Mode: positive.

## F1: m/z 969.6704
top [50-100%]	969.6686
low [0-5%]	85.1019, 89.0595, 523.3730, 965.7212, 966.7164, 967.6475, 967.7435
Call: Small ions: 89.0595 C4H9O2+, 85.1019 C6H13+. Possible markers: 89.0595 (polyethylene glycol unit). Eluted at 453 s.

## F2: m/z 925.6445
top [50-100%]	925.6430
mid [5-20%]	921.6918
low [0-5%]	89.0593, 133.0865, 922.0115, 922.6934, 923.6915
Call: Ion formula probably C46H94NaO16+. Another ion of the same compound would help confirm this. Eluted at 453 s.

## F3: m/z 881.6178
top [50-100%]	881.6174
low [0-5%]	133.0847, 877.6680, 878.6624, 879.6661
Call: Ion formula probably C44H90NaO15+. Another ion of the same compound would help confirm this. Eluted at 454 s.

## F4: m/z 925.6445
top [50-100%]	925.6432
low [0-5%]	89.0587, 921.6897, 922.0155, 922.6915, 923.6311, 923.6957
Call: Ion formula probably C46H94NaO16+. Another ion of the same compound would help confirm this. Eluted at 454 s.

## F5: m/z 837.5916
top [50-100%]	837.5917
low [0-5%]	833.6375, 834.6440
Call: Ion formula probably C42H86NaO14+. Another ion of the same compound would help confirm this. Eluted at 455 s.

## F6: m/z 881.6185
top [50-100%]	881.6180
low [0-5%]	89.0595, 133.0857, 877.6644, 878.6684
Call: Ion formula probably C44H90NaO15+. Another ion of the same compound would help confirm this. Eluted at 455 s.

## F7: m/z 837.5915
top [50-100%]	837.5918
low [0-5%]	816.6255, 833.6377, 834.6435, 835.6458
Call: Ion formula probably C42H86NaO14+. Another ion of the same compound would help confirm this. Eluted at 456 s.

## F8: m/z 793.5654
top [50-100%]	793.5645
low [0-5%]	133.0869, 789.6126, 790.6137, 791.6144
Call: Ion formula probably C40H82NaO13+. Another ion of the same compound would help confirm this. Eluted at 456 s.
